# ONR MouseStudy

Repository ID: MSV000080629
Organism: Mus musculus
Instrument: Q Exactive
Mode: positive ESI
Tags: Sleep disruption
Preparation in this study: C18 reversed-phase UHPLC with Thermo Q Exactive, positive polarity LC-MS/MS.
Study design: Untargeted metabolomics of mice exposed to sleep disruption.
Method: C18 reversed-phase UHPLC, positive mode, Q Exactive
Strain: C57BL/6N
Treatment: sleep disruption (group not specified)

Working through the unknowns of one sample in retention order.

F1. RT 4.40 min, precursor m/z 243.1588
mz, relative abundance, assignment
81.070, 15, C6H9+
105.070, 10, C8H9+
123.117, 14, C9H15+
147.117, 75, C11H15+
157.101, 12, C12H13+
165.127, 33, C11H17O+
175.112, 19, C12H15O+
193.122, 14, C12H17O2+
229.143, 100, C12H21O4+
230.147, 17, 
A weak lead: FA 12:2;O2 methyl ester, C13H22O4, [M+H]+.

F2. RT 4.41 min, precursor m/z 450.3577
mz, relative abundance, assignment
95.085, 8, C7H11+
145.101, 10, C11H13+
159.117, 11, C12H15+
213.164, 10, C16H21+
227.179, 8, C17H23+
241.195, 8, C18H25+
397.310, 100, C27H41O2+
398.313, 32, 
415.320, 32, C27H43O3+
416.324, 10, 
Likely formula C27H44O4 ([M+NH4]+, ion C27H48NO4+). Likely class: Steroids and steroid derivatives.
Possible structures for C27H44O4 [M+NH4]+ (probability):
3beta,7alpha-Dihydroxy-5-cholestenoate, CC(CCCC(C)C1CCC2C3C(O)C=C4CC(O)CCC4(C)C3CCC12C)C(=O)O: 0.17
CC(CCCC(C)C1CCC2C3=CCC4CC(O)CCC4(C)C3CC(O)C21C)C(=O)O (in silico): 0.03
other: 0.80

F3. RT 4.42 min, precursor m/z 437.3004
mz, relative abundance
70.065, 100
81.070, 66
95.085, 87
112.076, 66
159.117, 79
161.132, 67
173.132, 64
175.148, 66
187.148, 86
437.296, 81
Ranked ion formulas (unconfirmed): C24H41N2O5+ (score 0.73, explains 91%). If right, neutral C24H40N2O5, [M+H]+. If C24H41N2O5+: fragment formulas: 187.148 C14H19+, 175.148 C13H19+, 173.132 C13H17+, 161.132 C12H17+, 159.117 C12H15+, 112.076 C6H10NO+, 95.085 C7H11+, 81.070 C6H9+, 70.065 C4H8N+. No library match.

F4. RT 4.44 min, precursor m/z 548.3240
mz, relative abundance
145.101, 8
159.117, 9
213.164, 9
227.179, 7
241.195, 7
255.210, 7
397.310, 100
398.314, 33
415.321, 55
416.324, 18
Likely formula C27H46O8S ([M+NH4]+, ion C27H50NO8S+).

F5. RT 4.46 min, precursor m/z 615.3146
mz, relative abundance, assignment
146.058, 11, C7H9NNaO+
188.068, 4, C9H11NNaO2+
190.084, 5, C9H13NNaO2+
202.084, 75, C10H13NNaO2+
203.087, 7, 
313.151, 100, 
314.155, 17, 
325.152, 37, 
326.155, 6, 
615.315, 10, C33H44N4NaO6+ precursor
[M+Na]+ of C33H44N4O6, probably Urobilinogen, CCC1=C(C)C(Cc2[nH]c(Cc3[nH]c(CC4NC(=O)C(C)=C4CC)c(C)c3CCC(=O)O)c(CCC(=O)O)c2C)NC1=O. Likely class: Tetrapyrroles and derivatives.
Possible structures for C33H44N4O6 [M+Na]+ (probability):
Urobilinogen, CCC1=C(C)C(Cc2[nH]c(Cc3[nH]c(CC4NC(=O)C(C)=C4CC)c(C)c3CCC(=O)O)c(CCC(=O)O)c2C)NC1=O: 0.73
CCC1=C(C)C(Cc2[nH]c(Cc3[nH]c(CC4NC(=O)C(CC)=C4C)c(C)c3CCC(=O)O)c(CCC(=O)O)c2C)NC1=O: 0.08
other: 0.19

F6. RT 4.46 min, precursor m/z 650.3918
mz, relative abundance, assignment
149.096, 100, C10H13O+
177.164, 18, C13H21+
180.102, 46, C10H14NO2+
193.159, 18, C13H21O+
217.158, 24, C15H21O+
303.169, 22, 
393.316, 33, C28H41O+
411.325, 53, C28H43O2+
457.332, 37, C29H45O4+
615.350, 21, C35H51O9+
Best ion formula, uncertain: C35H56NO10+.

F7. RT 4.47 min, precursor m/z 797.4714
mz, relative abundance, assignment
85.029, 33, C4H5O2+
95.086, 55, C7H11+
109.101, 45, C8H13+
141.018, 100, C6H5O4+
149.132, 29, C11H17+
163.148, 32, C12H19+
203.179, 46, C15H23+
423.362, 71, C30H47O+
424.366, 32, 
441.373, 46, C30H49O2+
[M+H]+ of C42H68O14; a weak lead is Soyasaponin III, CC1(C)CC(O)C2(C)CCC3(C)C(=CCC4C5(C)CCC(OC6OC(C(=O)O)C(O)C(O)C6OC6OC(CO)C(O)C(O)C6O)C(C)(CO)C5CCC43C)C2C1 or something close to it.
Possible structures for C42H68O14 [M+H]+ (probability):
Soyasaponin III, CC1(C)CC(O)C2(C)CCC3(C)C(=CCC4C5(C)CCC(OC6OC(C(=O)O)C(O)C(O)C6OC6OC(CO)C(O)C(O)C6O)C(C)(CO)C5CCC43C)C2C1: 0.29
other: 0.71

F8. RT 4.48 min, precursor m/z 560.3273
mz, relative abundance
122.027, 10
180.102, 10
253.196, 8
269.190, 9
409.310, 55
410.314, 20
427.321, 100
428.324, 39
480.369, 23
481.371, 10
Best ion formula, uncertain: C28H50NO8S+.
